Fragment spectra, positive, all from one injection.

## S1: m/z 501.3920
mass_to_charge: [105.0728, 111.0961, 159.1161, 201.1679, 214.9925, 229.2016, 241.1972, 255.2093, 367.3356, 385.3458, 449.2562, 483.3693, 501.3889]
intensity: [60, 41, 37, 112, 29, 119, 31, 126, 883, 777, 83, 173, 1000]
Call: Tentative formulas, best first: C29H57O4S+ 0.27. RT = 319 s

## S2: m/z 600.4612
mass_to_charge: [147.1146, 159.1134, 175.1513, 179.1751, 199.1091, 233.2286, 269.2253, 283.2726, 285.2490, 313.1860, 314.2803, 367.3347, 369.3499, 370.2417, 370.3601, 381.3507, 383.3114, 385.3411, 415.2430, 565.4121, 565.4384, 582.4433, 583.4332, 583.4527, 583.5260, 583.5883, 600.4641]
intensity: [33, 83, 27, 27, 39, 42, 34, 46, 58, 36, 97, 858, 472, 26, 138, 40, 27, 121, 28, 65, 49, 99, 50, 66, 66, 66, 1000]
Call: Best ion formula, uncertain: C37H62NO5+. This scan alone may not settle the call. RT = 317 s.
Assigned peaks: 367.3347 = C27H43+; 369.3499 = C27H45+; 370.3601 = C27H46+•; 381.3507 = C28H45+; 583.4332 = C37H59O5+; 600.4641 = C37H62NO5+ (precursor)

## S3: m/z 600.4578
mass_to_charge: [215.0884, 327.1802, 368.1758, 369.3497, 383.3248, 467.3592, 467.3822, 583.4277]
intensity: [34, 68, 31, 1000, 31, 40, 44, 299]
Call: Tentative formulas, best first: C32H62N3O7+ 0.32. RT = 239 s

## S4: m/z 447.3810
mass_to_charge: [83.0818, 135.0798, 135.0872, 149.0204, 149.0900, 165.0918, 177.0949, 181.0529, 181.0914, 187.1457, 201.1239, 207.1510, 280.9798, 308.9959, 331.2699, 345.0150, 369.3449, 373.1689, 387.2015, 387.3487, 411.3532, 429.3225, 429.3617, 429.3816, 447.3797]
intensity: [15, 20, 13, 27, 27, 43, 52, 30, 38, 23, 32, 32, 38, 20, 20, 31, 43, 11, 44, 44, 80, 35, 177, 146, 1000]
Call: Best ion formula, uncertain: C29H51O3+. This scan alone may not settle the call. RT = 248 s

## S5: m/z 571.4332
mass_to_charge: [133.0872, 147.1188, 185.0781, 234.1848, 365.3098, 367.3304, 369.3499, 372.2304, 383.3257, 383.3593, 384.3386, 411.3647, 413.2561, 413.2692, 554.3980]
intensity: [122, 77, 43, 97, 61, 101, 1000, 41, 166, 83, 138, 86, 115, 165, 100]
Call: Best ion formula, uncertain: C36H59O5+. This scan alone may not settle the call. RT = 280 s.
Chance of each structure for C36H58O5 [M+H]+: CC(C)CCCC(C)C1CCC2C3CC=C4CC(OCC(O)CC5=CC(=O)OC(C)(C)O5)CCC4(C)C3CCC12C: 0.05; C=C(C)C1CCC2(CO)CCC3(C)C(CCC4C5(C)CCC(OC(=O)CC(C)(C)C(=O)O)C(C)(C)C5CCC43C)C12: 0.03; CC1=CCC2(CO)CCC3(C)C(CCC4C5(C)CCC(OC(=O)CC(C)(C)C(=O)O)C(C)(C)C5CCC43C)C2C1C: 0.03; none of these: 0.89
Assigned peaks: 369.3499 = C27H45+; 384.3386 = C27H44O+•; 411.3647 = C29H47O+; 413.2692 = C26H37O4+

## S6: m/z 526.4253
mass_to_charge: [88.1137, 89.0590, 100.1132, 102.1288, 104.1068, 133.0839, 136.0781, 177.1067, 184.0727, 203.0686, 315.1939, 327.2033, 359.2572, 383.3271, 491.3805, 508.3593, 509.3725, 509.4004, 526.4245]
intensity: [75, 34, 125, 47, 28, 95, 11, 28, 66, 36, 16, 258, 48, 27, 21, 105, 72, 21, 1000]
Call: Best ion formula, uncertain: C34H56NO3+. RT = 238 s

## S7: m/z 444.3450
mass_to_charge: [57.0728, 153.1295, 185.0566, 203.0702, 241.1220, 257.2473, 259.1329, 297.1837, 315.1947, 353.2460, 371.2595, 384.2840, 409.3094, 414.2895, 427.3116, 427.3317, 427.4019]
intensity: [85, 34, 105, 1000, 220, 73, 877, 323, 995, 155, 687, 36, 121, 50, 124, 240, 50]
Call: Best ion formula, uncertain: C28H46NO3+. RT = 260 s.
Assigned peaks: 203.0702 = C12H11O3+; 241.1220 = C16H17O2+; 257.2473 = C16H33O2+; 259.1329 = C16H19O3+; 315.1947 = C20H27O3+; 371.2595 = C24H35O3+; 409.3094 = C28H41O2+

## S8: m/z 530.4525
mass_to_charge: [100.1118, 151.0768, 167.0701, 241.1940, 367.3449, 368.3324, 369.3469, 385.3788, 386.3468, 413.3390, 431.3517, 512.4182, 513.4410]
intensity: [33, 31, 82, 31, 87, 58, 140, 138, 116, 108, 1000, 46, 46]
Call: The ion is C34H60NO3+. This scan alone may not settle the call. RT = 330 s.
Assigned peaks: 167.0701 = C9H11O3+; 368.3324 = C26H42N+; 413.3390 = C28H45O2+; 431.3517 = C28H47O3+

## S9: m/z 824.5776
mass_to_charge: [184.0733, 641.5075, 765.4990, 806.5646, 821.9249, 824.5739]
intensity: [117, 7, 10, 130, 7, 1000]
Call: Likely formula C46H82NO9P ([M+H]+, ion C46H83NO9P+). Likely class: Glycerophospholipids. RT = 318 s.
Assigned peaks: 184.0733 = C5H15NO4P+; 806.5646 = C46H81NO8P+; 824.5739 = C46H83NO9P+ (precursor)

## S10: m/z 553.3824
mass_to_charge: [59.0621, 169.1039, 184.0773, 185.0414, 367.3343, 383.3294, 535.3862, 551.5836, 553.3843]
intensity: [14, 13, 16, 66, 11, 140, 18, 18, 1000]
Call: Best ion formula, uncertain: C33H54NaO5+. Likely class: Steroids and steroid derivatives. This scan alone may not settle the call. RT = 240 s.
Assigned peaks: 185.0414 = C6H10NaO5+; 553.3843 = C33H54NaO5+ (precursor)

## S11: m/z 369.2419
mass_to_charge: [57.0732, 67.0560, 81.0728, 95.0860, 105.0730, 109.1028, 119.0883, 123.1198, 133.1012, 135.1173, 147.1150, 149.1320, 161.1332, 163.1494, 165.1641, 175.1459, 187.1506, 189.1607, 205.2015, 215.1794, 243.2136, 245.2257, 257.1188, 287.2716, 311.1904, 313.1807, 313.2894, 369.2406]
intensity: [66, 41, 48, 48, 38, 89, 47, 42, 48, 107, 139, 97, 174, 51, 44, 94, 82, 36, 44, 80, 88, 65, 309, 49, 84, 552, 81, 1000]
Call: Precursor loses C4H8 to 313.1807. Fragments with one fitting formula: 165.1641 C12H21+, 161.1332 C12H17+, 149.1320 C11H17+, 135.1173 C10H15+, 133.1012 C10H13+, 95.0860 C7H11+. RT = 309 s

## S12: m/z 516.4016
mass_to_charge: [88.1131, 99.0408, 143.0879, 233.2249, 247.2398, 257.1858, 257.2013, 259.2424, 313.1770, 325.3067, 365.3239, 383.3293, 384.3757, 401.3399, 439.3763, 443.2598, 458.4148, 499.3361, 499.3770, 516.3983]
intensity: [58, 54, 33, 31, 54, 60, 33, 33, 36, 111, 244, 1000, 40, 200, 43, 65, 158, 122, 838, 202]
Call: Best ion formula, uncertain: C32H54NO4+. RT = 307 s.
Assigned peaks: 88.1131 = C5H14N+; 383.3293 = C27H43O+; 401.3399 = C27H45O2+; 439.3763 = C27H51O4+; 458.4148 = C31H54O2+•; 499.3770 = C32H51O4+

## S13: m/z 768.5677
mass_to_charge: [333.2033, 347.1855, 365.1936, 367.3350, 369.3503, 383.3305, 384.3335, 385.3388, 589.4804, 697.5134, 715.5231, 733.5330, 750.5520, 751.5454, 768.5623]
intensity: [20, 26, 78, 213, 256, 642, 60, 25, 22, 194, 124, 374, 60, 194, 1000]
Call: Precursor loses NH3 to 751.5454, H2O + NH3 to 733.5330. RT = 303 s

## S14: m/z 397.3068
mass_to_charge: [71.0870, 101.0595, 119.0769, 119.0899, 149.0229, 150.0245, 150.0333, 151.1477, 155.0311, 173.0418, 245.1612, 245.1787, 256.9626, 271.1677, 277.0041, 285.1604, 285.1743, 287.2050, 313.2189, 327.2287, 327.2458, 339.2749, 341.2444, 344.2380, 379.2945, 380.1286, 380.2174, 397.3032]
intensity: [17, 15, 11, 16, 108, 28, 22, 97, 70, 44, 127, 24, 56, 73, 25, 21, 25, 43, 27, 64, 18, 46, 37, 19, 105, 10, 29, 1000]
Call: Precursor loses C4H8 to 341.2444. Fragments with one fitting formula: 151.1477 C11H19+. RT = 258 s

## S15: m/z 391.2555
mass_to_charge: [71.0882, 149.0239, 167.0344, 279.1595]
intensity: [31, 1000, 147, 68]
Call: Tentative formulas, best first: C22H35N2O4+ 0.20. RT = 329 s

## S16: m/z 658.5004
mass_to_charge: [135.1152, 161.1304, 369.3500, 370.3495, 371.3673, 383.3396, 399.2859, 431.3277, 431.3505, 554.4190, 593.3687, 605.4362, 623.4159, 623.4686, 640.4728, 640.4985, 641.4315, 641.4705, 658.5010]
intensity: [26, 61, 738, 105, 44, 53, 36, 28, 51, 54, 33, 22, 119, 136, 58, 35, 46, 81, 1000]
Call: Best ion formula, uncertain: C40H68NO6+. This scan alone may not settle the call. RT = 331 s.
Assigned peaks: 369.3500 = C27H45+; 370.3495 = C26H44N+; 371.3673 = C27H47+; 431.3505 = C28H47O3+; 554.4190 = C35H56NO4+; 623.4686 = C40H63O5+; 640.4985 = C40H66NO5+; 658.5010 = C40H68NO6+ (precursor)

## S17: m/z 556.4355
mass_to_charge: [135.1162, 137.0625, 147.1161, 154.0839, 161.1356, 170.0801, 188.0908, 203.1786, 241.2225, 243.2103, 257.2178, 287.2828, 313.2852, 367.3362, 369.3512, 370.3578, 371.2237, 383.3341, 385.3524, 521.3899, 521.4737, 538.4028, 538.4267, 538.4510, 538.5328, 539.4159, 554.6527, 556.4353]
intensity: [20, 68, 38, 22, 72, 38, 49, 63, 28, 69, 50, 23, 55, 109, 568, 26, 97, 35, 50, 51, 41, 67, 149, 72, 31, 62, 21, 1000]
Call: Best ion formula, uncertain: C35H58NO4+. RT = 333 s.
Assigned peaks: 147.1161 = C11H15+; 170.0801 = C8H12NO3+; 188.0908 = C8H14NO4+; 203.1786 = C15H23+; 243.2103 = C18H27+; 367.3362 = C27H43+; 369.3512 = C27H45+; 371.2237 = C23H31O4+; 538.4028 = C35H54O4+•; 538.4267 = C35H56NO3+; 556.4353 = C35H58NO4+ (precursor)

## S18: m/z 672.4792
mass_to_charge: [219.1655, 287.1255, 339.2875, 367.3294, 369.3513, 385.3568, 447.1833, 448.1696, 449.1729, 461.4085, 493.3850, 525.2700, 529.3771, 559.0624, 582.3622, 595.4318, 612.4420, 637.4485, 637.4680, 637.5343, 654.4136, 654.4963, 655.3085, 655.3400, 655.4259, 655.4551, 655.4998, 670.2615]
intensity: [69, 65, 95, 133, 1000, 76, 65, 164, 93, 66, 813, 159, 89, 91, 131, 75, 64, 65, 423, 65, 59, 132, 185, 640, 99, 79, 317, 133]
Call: Best ion formula, uncertain: C40H66NO7+. RT = 262 s.
Assigned peaks: 339.2875 = C21H39O3+; 369.3513 = C27H45+; 493.3850 = C37H49+; 595.4318 = C38H59O5+; 637.4485 = C40H61O6+; 637.4680 = C40H63NO5+•; 655.4551 = C40H63O7+

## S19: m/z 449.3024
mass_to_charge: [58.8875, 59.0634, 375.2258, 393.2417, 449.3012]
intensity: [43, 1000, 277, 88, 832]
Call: Best ion formula, uncertain: C28H42NaO3+. This ion alone may not settle the call. RT = 258 s

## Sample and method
Organism: Rattus norvegicus
Sample metadata: genotype: low capacity runner; material: plasma; method: reversed phase LC-QTOF; feeding state: Fast; time: 52 weeks of diet; treatment: ad libitum feeding
Data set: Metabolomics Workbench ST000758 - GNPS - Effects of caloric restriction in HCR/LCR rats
